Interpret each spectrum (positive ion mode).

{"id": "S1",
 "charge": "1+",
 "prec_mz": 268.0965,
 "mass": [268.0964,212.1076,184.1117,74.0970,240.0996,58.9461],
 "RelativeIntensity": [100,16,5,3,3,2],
 "ion": ["C16H14NO3+ (precursor)","C14H14NO+","C13H14N+","","",""]}
ID: Ion formula C16H14NO3+; adduct and structure open. Class: Coumarins and derivatives. Confidence 1.00. It comes off at 367 s.
Structure candidates for C16H15NO4 [M+H-H2O]+, most likely first: Coumarin 343, O=C(O)c1cc2cc3c4c(c2oc1=O)CCCN4CCC3: 0.30 | not listed: 0.70

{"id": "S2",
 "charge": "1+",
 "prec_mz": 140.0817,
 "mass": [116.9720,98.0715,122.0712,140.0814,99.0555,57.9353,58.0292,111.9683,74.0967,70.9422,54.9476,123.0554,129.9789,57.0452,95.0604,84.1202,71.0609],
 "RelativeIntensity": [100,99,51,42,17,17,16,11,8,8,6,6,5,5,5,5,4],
 "ion": ["","C4H8N3+","C6H8N3+","C6H10N3O+ (precursor)","C4H7N2O+","","C2H4NO+","","","","","C6H7N2O+","","C2H5N2+","C5H7N2+","","C3H7N2+"]}
ID: Likely formula C6H9N3O ([M+H]+, ion C6H10N3O+). Confidence 0.96. It comes off at 370 s.
Structure candidates for C6H9N3O [M+H]+, most likely first: 4-Amino-5-hydroxymethyl-2-methylpyrimidine, Cc1ncc(CO)c(=N)[nH]1: 0.41 | N-(1-methylpyrazol-4-yl)acetamide, CC(=O)Nc1cnn(C)c1: 0.05 | not listed: 0.54

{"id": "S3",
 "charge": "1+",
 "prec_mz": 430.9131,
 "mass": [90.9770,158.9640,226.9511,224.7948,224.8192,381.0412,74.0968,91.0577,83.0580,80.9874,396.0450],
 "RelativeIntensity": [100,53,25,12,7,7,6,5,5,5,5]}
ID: Probably not a sample metabolite as such: salt cluster ion, C6H6O12Na7+. Confidence 0.84. It comes off at 390 s.

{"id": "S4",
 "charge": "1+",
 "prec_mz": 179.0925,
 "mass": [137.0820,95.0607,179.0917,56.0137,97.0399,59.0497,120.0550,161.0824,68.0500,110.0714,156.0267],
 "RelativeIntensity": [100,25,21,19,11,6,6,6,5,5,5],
 "ion": ["C6H9N4+","C5H7N2+","C8H11N4O+ (precursor)","C2H2NO+","C4H5N2O+","C3H7O+","C6H6N3+","C8H9N4+","C4H6N+","C5H8N3+",""]}
ID: Likely formula C8H10N4O ([M+H]+, ion C8H11N4O+). Confidence 0.89. It comes off at 420 s.

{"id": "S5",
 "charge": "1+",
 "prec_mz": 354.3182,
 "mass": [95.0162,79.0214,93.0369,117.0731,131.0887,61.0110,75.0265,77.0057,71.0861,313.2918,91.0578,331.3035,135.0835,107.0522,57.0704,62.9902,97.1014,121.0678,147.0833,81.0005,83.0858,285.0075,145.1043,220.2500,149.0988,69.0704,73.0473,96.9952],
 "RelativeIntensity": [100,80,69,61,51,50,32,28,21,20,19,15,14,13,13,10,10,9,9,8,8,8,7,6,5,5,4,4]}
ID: Small ions: 97.1014 C7H13+, 83.0858 C6H11+. No confident formula. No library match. It comes off at 363 s.

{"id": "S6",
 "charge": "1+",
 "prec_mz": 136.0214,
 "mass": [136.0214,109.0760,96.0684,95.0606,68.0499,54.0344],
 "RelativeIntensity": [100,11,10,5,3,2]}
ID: Tentative composition C7H6NS+. It comes off at 414 s.

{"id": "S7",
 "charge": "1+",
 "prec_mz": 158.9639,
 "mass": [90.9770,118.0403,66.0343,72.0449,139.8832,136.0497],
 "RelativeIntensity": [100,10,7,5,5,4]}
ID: No confident formula. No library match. It comes off at 388 s.

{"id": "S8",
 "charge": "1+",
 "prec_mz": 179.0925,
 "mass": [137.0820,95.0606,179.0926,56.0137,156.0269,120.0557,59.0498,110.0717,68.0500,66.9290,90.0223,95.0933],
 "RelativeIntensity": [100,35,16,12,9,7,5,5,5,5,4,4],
 "ion": ["C6H9N4+","C5H7N2+","C8H11N4O+ (precursor)","C2H2NO+","","C6H6N3+","C3H7O+","C5H8N3+","C4H6N+","","",""]}
ID: Likely formula C8H10N4O ([M+H]+, ion C8H11N4O+). Confidence 0.89. It comes off at 373 s.

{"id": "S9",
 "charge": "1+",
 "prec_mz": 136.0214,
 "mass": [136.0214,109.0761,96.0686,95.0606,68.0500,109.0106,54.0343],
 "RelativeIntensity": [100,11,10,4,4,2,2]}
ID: Tentative composition C7H6NS+. It comes off at 419 s.

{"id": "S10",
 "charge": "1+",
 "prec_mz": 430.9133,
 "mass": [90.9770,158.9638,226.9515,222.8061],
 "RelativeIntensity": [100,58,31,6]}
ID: Probably not a sample metabolite as such: salt cluster ion, C6H6O12Na7+. Confidence 0.84. It comes off at 417 s.

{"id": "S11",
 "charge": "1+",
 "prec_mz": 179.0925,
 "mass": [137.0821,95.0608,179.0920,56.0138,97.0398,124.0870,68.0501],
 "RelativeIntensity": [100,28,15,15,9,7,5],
 "ion": ["C6H9N4+","C5H7N2+","C8H11N4O+ (precursor)","C2H2NO+","C4H5N2O+","C6H10N3+","C4H6N+"]}
ID: Likely formula C8H10N4O ([M+H]+, ion C8H11N4O+). Confidence 0.89. It comes off at 409 s.

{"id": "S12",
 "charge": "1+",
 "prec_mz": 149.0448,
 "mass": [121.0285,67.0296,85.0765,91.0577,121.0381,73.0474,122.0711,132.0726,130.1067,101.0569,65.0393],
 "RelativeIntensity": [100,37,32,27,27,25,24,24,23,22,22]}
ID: No confident formula. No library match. It comes off at 367 s.

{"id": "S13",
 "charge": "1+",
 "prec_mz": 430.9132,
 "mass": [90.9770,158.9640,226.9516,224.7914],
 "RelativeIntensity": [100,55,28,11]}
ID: Probably not a sample metabolite as such: salt cluster ion, C6H6O12Na7+. Confidence 0.84. It comes off at 384 s.

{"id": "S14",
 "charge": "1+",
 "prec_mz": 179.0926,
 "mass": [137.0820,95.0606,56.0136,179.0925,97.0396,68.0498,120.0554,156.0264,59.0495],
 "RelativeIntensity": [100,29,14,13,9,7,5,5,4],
 "ion": ["C6H9N4+","C5H7N2+","C2H2NO+","C8H11N4O+ (precursor)","C4H5N2O+","C4H6N+","C6H6N3+","","C3H7O+"]}
ID: Likely formula C8H10N4O ([M+H]+, ion C8H11N4O+). Confidence 0.88. It comes off at 389 s.

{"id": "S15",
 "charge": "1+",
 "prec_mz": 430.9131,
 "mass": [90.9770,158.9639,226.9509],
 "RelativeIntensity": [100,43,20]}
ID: Probably not a sample metabolite as such: salt cluster ion, C6H6O12Na7+. Confidence 0.84. It comes off at 406 s.

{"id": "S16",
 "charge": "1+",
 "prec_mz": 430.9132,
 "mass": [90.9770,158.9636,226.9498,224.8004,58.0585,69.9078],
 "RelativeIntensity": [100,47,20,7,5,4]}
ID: Probably not a sample metabolite as such: salt cluster ion, C6H6O12Na7+. Confidence 0.84. It comes off at 395 s.

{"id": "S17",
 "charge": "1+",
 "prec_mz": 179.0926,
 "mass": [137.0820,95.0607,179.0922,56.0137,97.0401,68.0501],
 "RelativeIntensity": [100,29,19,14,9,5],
 "ion": ["C6H9N4+","C5H7N2+","C8H11N4O+ (precursor)","C2H2NO+","C4H5N2O+","C4H6N+"]}
ID: Likely formula C8H10N4O ([M+H]+, ion C8H11N4O+). Confidence 0.89. It comes off at 394 s.

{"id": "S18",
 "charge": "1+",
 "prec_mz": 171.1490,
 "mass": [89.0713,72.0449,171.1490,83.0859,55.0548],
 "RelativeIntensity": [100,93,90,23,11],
 "ion": ["C3H9N2O+","C3H6NO+","C9H19N2O+ (precursor)","C6H11+","C4H7+"]}
ID: Tentatively 3-Cyclohexyl-1,1-dimethylurea, CN(C)C(=O)NC1CCCCC1 (C9H18N2O, [M+H]+). Confidence 0.66. It comes off at 391 s.
Structure candidates for C9H18N2O [M+H]+, most likely first: 3-Cyclohexyl-1,1-dimethylurea, CN(C)C(=O)NC1CCCCC1: 0.66 | not listed: 0.34

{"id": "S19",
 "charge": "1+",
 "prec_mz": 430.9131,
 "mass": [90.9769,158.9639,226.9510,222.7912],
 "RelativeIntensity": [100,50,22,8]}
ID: Probably not a sample metabolite as such: salt cluster ion, C6H6O12Na7+. Confidence 0.84. It comes off at 411 s.

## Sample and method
Acquired on: Q Exactive HF
Preparation in this study: Dichloromethane extraction of bacterial cultures; Q Exactive HF LC-MS/MS.
Run type: pooled QC
Title: Soil Pseudomonas - GAC signal identification
